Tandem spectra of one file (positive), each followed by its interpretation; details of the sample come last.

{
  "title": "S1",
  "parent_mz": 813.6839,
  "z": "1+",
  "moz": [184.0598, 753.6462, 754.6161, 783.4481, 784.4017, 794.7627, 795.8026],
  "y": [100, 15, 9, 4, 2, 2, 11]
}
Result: Tentative composition C47H94N2O6P+. A better scan would help confirm this. RT = 22.8 min

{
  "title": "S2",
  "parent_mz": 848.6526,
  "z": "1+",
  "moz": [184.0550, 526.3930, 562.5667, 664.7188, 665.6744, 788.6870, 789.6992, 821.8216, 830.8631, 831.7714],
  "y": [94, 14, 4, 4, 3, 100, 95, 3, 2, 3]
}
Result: Tentative composition C50H91NO7P+. A better scan would help confirm this. Some main peaks are unassigned, so the spectrum may be mixed. RT = 22.8 min

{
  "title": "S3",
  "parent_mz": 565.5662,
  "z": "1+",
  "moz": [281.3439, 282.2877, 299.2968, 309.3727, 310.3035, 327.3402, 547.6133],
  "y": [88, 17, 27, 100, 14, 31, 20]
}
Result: Composition C36H73N2O2+; not identified further. A better scan would help confirm this. Some main peaks are unassigned, so the spectrum may be mixed. RT = 22.8 min

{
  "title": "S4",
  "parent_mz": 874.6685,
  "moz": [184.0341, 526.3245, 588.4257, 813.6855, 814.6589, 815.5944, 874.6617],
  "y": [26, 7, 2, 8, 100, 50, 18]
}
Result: Tentative composition C52H93NO7P+. A better scan would help confirm this. RT = 22.9 min

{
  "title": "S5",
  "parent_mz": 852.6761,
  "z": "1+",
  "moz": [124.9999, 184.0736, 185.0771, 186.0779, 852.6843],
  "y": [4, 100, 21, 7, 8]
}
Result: Probably PC O-42:5, C50H92NO7P, as [M+H]+. What was isolated is the M+2 isotope of that ion. Confidence 0.76. RT = 22.9 min

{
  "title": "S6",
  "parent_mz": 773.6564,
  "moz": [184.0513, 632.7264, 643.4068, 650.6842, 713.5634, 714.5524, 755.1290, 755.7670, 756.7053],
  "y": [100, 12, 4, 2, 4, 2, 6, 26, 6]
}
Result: Tentatively the lipid SM 39:1;O2 (C44H89N2O6P, [M+H]+). A better scan would help confirm this. Confidence 0.63. RT = 22.9 min

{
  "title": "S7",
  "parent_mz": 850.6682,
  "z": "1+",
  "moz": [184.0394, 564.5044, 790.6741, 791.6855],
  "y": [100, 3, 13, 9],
  "ann": ["C11H6NO2+", "", "", ""]
}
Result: Likely formula C50H92NO7P ([M+H]+, ion C50H93NO7P+). Likely class: Glycerophospholipids. A better scan would help confirm this. Confidence 0.75. RT = 23.0 min

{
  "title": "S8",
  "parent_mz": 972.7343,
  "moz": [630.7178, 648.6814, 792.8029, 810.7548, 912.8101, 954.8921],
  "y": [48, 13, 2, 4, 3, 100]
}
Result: Tentative composition C54H102NO13+. A better scan would help confirm this. Some main peaks are unassigned, so the spectrum may be mixed. RT = 23.0 min

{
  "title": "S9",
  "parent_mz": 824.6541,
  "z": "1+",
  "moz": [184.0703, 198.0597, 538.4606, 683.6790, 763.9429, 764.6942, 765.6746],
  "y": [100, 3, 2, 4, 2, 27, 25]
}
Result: Tentative composition C48H91NO7P+. A better scan would help confirm this. RT = 23.1 min

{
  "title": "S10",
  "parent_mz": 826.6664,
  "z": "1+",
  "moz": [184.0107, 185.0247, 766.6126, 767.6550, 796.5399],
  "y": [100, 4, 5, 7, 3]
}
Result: Tentative composition C48H93NO7P+. A better scan would help confirm this. Some main peaks are unassigned, so the spectrum may be mixed. RT = 23.1 min

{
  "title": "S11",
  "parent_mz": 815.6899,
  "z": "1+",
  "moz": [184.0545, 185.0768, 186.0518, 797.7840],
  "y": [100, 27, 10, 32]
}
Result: Tentative composition C47H94N2O6P+. What was isolated is the M+2 isotope of that ion. RT = 23.2 min

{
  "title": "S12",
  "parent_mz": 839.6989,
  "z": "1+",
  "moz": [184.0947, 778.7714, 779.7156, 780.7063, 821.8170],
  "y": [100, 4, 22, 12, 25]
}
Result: Composition C49H96N2O6P+; not identified further. A better scan would help confirm this. RT = 23.3 min

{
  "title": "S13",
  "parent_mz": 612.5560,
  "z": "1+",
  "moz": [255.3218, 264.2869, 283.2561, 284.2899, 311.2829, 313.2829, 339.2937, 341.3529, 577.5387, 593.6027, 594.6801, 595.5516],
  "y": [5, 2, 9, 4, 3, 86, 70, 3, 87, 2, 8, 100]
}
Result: Composition C37H74NO5+; not identified further. RT = 23.3 min

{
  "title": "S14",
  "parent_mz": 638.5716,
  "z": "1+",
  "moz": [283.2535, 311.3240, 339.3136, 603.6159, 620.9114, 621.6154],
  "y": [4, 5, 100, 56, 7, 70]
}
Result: Tentative composition C39H76NO5+. A better scan would help confirm this. Some main peaks are unassigned, so the spectrum may be mixed. RT = 23.4 min

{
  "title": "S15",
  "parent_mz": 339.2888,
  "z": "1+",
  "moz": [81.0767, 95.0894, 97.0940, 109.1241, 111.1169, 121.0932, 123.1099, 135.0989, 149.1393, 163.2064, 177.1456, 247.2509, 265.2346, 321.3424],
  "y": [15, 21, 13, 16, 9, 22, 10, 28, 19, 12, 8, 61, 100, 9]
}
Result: Low-mass fragments fit 149.1393 C5H17N4O+, 111.1169 C8H15+. No confident formula. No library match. RT = 23.4 min

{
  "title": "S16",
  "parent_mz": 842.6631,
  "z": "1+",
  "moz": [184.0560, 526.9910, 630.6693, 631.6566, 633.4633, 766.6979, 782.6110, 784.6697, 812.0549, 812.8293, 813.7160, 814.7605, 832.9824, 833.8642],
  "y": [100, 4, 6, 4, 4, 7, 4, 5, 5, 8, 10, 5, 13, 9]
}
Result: Composition C48H93NO8P+; not identified further. A better scan would help confirm this. RT = 23.5 min

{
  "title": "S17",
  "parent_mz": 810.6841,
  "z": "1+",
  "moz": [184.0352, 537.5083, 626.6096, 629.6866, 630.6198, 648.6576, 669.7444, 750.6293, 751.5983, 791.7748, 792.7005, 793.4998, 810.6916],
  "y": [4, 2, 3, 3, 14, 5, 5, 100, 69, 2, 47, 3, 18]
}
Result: Tentative composition C48H92NO8+. A better scan would help confirm this. RT = 23.5 min

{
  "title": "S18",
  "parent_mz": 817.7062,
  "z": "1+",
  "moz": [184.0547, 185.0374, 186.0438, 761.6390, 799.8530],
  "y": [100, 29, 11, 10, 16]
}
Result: Tentative composition C47H96N2O6P+. What was isolated is the M+2 isotope of that ion. RT = 23.6 min

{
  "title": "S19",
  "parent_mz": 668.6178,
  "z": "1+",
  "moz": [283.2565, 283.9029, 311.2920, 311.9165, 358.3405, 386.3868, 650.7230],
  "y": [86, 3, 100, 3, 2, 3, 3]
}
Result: Composition C41H82NO5+; not identified further. A better scan would help confirm this. RT = 23.6 min

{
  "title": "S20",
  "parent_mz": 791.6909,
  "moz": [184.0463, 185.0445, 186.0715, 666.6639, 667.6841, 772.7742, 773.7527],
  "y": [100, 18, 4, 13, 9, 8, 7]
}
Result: Tentative composition C45H94N2O6P+. What was isolated is the M+2 isotope of that ion. RT = 23.6 min

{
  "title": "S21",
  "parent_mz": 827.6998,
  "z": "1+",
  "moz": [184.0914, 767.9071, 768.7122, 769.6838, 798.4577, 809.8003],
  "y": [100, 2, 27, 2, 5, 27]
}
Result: Tentative composition C48H96N2O6P+. Some main peaks are unassigned, so the spectrum may be mixed. RT = 23.6 min

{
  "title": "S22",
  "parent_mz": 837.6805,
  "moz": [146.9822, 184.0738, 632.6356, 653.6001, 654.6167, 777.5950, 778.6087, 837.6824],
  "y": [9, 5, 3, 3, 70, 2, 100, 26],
  "ann": ["C2H5NaO4P+", "", "", "", "", "", "C44H86NNaO6P+ (C3H9N lost)", "C47H95N2NaO6P+ precursor"]
}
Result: Probably SM 42:1;O2, C47H95N2O6P, as [M+Na]+. Confidence 0.79. RT = 23.6 min

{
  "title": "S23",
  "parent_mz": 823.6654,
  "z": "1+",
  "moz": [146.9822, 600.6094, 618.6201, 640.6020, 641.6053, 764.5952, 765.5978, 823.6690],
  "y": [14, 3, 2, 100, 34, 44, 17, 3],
  "ann": ["C2H5NaO4P+", "", "", "", "", "C43H84NNaO6P+ (C3H9N lost)", "", "C46H93N2NaO6P+ precursor"]
}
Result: Likely formula C46H93N2O6P ([M+Na]+, ion C46H93N2NaO6P+). Likely class: Sphingolipids. Confidence 0.90. RT = 23.7 min

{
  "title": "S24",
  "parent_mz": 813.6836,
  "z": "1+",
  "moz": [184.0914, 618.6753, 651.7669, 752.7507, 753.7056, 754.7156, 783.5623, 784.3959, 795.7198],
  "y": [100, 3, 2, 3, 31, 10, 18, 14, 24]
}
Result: Composition C47H94N2O6P+; not identified further. A better scan would help confirm this. Some main peaks are unassigned, so the spectrum may be mixed. RT = 23.7 min

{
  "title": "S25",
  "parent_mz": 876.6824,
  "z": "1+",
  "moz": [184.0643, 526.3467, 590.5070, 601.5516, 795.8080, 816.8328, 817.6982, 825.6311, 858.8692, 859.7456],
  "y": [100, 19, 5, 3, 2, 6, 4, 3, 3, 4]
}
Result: Tentative composition C52H95NO7P+. A better scan would help confirm this. Confidence 0.79. RT = 23.8 min

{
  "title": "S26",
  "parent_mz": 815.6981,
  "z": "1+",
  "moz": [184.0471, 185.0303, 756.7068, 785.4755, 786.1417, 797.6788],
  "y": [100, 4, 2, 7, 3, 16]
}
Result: Composition C47H96N2O6P+; not identified further. A better scan would help confirm this. RT = 23.8 min

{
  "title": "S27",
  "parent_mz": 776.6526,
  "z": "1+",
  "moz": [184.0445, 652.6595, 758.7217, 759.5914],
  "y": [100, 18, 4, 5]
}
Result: Tentative composition C44H91NO7P+. RT = 23.9 min

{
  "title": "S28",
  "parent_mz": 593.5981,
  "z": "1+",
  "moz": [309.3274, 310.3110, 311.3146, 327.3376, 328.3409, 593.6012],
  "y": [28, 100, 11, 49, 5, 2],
  "ann": ["C20H41N2+", "C20H40NO+", "", "C20H43N2O+", "", "C38H77N2O2+ precursor"]
}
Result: Likely CCCCCCCCCCCCCCCCCC(=O)NCCNC(=O)CCCCCCCCCCCCCCCCC or a close isomer (C38H76N2O2, [M+H]+). Likely class: Fatty Acyls. Confidence 0.75. RT = 23.9 min.
Structure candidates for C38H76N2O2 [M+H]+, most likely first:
  CCCCCCCCCCCCCCCCCC(=O)NCCNC(=O)CCCCCCCCCCCCCCCCC: 75%
  other: 25%

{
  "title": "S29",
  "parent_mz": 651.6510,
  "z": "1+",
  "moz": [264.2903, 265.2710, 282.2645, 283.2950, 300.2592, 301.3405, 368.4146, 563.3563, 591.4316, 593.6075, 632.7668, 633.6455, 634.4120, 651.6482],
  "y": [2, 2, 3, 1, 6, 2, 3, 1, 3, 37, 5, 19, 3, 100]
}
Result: Likely inorganic or metal-containing ion. A better scan would help confirm this. Confidence 0.78. RT = 24.0 min

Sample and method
Organism or sample type: Homo sapiens
MS platform: LTQ Velos ETD
Study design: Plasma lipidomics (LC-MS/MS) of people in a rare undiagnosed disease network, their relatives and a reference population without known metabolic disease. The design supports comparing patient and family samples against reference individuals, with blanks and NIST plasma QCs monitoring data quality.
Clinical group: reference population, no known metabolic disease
Material: blood plasma
Method: LC-MS/MS lipidomics positive mode
Project: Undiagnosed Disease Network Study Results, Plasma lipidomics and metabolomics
